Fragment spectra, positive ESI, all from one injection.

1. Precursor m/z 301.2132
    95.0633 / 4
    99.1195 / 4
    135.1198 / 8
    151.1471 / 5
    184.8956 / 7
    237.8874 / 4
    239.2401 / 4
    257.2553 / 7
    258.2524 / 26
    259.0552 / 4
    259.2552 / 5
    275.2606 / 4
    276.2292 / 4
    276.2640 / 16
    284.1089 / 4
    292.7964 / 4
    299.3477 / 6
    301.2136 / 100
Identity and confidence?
Ion formula probably C18H30NaO2+. This ion alone may not settle the call. Elutes at 7.5 min.

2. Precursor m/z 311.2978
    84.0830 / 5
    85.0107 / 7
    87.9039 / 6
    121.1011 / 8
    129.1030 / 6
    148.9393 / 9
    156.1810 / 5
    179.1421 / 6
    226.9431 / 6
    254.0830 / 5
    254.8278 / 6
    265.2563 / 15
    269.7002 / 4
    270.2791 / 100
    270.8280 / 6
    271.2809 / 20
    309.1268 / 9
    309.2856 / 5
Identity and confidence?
Ion formula probably C20H39O2+. A better scan would help confirm this. Some main peaks are unassigned, so the spectrum may be mixed. Elutes at 7.5 min.

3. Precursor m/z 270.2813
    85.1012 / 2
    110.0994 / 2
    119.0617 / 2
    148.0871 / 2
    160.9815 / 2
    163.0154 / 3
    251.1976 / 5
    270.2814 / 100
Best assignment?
Ion formula probably C17H36NO+. A better scan would help confirm this. Elutes at 7.5 min.

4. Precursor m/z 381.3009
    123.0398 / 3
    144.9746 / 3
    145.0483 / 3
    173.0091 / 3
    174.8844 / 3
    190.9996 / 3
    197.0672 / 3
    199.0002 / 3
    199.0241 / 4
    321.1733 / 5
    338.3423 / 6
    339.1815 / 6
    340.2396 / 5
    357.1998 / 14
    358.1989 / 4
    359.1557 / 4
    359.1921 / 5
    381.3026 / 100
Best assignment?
Ion formula probably C23H41O4+. A better scan would help confirm this. Elutes at 7.6 min.

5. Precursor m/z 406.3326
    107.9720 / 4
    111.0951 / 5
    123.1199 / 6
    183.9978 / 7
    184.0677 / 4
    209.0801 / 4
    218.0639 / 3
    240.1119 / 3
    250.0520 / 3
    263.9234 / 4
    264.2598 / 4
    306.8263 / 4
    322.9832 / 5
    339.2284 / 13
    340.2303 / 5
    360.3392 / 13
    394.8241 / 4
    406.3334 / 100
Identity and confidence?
Ion formula probably C25H44NO3+. A better scan would help confirm this. Elutes at 7.6 min.

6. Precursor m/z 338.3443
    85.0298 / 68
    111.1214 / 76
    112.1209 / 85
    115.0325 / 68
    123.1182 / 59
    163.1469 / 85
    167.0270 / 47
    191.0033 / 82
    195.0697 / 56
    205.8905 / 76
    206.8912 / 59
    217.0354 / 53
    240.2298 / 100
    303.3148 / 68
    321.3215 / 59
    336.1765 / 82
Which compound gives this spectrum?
Ion formula probably C22H44NO+. A better scan would help confirm this. Elutes at 7.6 min.

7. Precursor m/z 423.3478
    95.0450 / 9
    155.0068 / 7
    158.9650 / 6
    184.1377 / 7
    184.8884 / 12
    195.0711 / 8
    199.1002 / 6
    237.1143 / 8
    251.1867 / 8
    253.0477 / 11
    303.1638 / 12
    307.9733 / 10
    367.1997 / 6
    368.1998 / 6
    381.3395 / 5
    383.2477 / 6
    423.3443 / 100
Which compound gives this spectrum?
Composition C24H48NaO4+; not identified further. This ion alone may not settle the call. Elutes at 7.7 min.

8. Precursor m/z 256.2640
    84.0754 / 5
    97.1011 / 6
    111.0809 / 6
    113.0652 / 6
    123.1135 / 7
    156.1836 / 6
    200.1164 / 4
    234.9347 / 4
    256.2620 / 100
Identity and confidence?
Composition C16H34NO+; not identified further. A better scan would help confirm this. Elutes at 7.7 min.

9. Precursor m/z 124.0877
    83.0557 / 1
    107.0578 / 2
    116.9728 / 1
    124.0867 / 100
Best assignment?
Ion C6H10N3+, likely [M+H]+ of C6H9N3; structure open. Elutes at 7.8 min.

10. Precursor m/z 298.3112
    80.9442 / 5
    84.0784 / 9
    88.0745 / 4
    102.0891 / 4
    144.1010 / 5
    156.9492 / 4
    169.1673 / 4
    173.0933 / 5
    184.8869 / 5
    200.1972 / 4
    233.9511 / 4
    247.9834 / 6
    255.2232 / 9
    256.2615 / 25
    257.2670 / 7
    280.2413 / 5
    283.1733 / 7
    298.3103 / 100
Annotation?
Ion C19H40NO+, likely [M+H]+ of C19H39NO; structure open. Elutes at 7.8 min.

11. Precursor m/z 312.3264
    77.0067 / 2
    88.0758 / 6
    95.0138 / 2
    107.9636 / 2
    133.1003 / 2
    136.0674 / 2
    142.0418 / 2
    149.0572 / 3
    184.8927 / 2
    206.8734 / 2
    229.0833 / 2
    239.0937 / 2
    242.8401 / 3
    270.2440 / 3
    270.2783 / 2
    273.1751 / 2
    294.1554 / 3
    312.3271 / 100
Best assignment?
Ion formula probably C20H42NO+. A better scan would help confirm this. Elutes at 7.9 min.

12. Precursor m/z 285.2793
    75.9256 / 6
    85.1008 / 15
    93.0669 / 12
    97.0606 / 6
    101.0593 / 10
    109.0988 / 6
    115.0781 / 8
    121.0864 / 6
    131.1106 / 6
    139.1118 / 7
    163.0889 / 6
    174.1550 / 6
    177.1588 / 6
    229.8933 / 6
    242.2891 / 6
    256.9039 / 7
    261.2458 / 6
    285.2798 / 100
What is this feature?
Ion formula probably C18H37O2+. Elutes at 8.0 min.

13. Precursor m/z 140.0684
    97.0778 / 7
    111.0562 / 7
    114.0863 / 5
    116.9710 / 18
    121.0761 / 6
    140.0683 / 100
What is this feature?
Ion formula probably C5H11NNaO2+. A better scan would help confirm this. Elutes at 8.0 min.

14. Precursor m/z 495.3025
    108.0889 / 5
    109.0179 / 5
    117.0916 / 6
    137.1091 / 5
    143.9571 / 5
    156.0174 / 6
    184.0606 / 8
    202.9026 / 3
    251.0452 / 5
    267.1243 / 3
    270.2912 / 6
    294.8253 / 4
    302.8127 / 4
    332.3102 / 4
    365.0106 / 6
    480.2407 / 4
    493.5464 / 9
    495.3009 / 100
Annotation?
Composition C29H45NaO3P+; not identified further. This ion alone may not settle the call. Elutes at 8.2 min.

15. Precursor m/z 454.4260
    85.1005 / 5 = C6H13+
    90.9747 / 5
    121.1011 / 8 = C9H13+
    138.1308 / 9
    166.1220 / 10 = C10H16NO+
    167.1134 / 4
    184.1339 / 34 = C10H18NO2+
    184.1621 / 4
    185.1385 / 10
    268.3039 / 9 = C18H38N+ (C10H18O3 lost)
    270.3155 / 41 = C18H40N+ (C10H16O3 lost)
    271.3214 / 9
    408.4313 / 10
    409.4204 / 8
    413.2657 / 9
    436.4169 / 100 = C28H54NO2+ (H2O lost)
    437.4182 / 42
    454.4279 / 80 = C28H56NO3+ (precursor)
Best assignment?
[M+H]+ of C28H55NO3; a weak lead is 10-(octadecylamino)-10-oxodecanoic acid, CCCCCCCCCCCCCCCCCCNC(=O)CCCCCCCCC(=O)O or something close to it. Likely class: Fatty Acyls. Elutes at 8.2 min.
Ranked candidates for C28H55NO3 [M+H]+: 10-(octadecylamino)-10-oxodecanoic acid, CCCCCCCCCCCCCCCCCCNC(=O)CCCCCCCCC(=O)O: 0.64; not listed: 0.36

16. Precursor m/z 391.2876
    109.0991 / 22
    149.0240 / 100 = C8H5O3+
    150.0287 / 15
    167.0363 / 6 = C8H7O4+
    184.8526 / 5
    184.8893 / 20
    190.9687 / 8
    226.8303 / 6
    245.0768 / 6
    246.0897 / 8
    279.1537 / 6
    284.8102 / 8
    332.2052 / 6
    335.1698 / 8
    342.7956 / 8
    344.2328 / 6
    344.7876 / 6
    389.2486 / 14
What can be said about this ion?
Ion C24H39O4+, likely [M+H]+ of C24H38O4; structure open. Likely class: Benzene and substituted derivatives. Elutes at 8.2 min.

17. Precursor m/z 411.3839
    87.1114 / 6
    109.1027 / 100 = C8H13+
    110.1109 / 8
    127.1116 / 16 = C8H15O+
    138.1371 / 6
    139.9885 / 7
    163.0636 / 7
    167.1812 / 9 = C12H23+
    211.0370 / 5
    242.9354 / 8
    263.0274 / 8
    267.2712 / 15 = C18H35O+ (C8H16O2 lost)
    269.3009 / 6
    349.9881 / 6
    363.2743 / 7
    371.1751 / 5
    393.3666 / 10
    394.3865 / 5
What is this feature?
Composition C26H51O3+; not identified further. A better scan would help confirm this. Elutes at 8.2 min.

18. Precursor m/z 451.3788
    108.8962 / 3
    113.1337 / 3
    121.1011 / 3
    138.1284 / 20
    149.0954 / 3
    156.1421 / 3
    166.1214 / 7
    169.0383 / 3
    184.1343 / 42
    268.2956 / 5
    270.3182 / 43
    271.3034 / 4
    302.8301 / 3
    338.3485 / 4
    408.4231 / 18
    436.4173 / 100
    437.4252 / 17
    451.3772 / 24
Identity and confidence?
Composition C26H52NaO4+; not identified further. This ion alone may not settle the call. Some main peaks are unassigned, so the spectrum may be mixed. Elutes at 8.2 min.

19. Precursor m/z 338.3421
    83.0850 / 3 = C6H11+
    97.1021 / 4 = C7H13+
    109.1005 / 5 = C8H13+
    111.0823 / 3 = C7H11O+
    111.1155 / 5
    121.1026 / 4 = C9H13+
    135.1148 / 5
    139.1476 / 2 = C10H19+ (C12H25NO lost)
    142.1189 / 3
    149.1321 / 3 = C11H17+ (C11H27NO lost)
    177.1615 / 2
    184.1694 / 4 = C11H22NO+ (C11H22 lost)
    198.1802 / 2
    212.2027 / 3 = C13H26NO+ (C9H18 lost)
    240.2355 / 3 = C15H30NO+ (C7H14 lost)
    303.3057 / 4 = C22H39+ (H2O + NH3 lost)
    321.3183 / 11 = C22H41O+ (NH3 lost)
    338.3414 / 100 = C22H44NO+ (precursor)
What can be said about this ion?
A weak lead: FA 22:1 amide, C22H43NO, [M+H]+. Elutes at 8.3 min.

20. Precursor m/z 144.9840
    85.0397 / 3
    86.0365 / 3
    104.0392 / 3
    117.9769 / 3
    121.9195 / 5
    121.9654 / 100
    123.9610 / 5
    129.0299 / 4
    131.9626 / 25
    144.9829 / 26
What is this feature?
Ion formula probably C5H2N2NaS+. A better scan would help confirm this. Some main peaks are unassigned, so the spectrum may be mixed. Elutes at 8.3 min.

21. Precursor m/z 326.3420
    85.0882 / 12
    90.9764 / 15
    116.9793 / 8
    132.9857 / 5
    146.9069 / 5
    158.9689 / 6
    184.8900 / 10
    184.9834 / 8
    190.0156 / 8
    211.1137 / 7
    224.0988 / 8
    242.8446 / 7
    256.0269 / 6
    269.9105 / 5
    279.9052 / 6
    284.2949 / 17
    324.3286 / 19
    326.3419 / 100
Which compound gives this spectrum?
Ion formula probably C21H44NO+. A better scan would help confirm this. Elutes at 8.3 min.

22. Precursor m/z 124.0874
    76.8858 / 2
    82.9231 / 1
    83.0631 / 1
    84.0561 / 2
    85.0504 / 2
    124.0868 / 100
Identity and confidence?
Composition C6H10N3+; not identified further. Elutes at 8.3 min.

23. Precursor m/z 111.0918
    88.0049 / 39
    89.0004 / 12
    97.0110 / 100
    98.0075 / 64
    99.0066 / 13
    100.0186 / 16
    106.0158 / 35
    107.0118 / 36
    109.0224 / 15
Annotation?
Ion formula probably C6H11N2+. A better scan would help confirm this. Some main peaks are unassigned, so the spectrum may be mixed. Elutes at 8.4 min.

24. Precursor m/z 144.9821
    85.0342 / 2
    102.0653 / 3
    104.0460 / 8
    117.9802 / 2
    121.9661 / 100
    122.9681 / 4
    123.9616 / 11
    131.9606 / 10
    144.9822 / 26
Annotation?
Reads as inorganic or metal-containing ion. Elutes at 8.5 min.

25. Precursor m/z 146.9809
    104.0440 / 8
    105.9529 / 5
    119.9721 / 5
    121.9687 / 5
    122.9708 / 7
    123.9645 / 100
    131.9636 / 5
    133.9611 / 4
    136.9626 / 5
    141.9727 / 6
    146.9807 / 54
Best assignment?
Reads as inorganic or metal-containing ion. Elutes at 8.7 min.

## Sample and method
Organism or sample type: Homo sapiens
Mass spectrometer: impact
This injection: material: feces; extract: ethanol-water (9:1); clinical group: healthy; time: day 18; method: C18 reverse phase, ESI positive, Maxis Impact HD
Data set: Malawi Legume Study
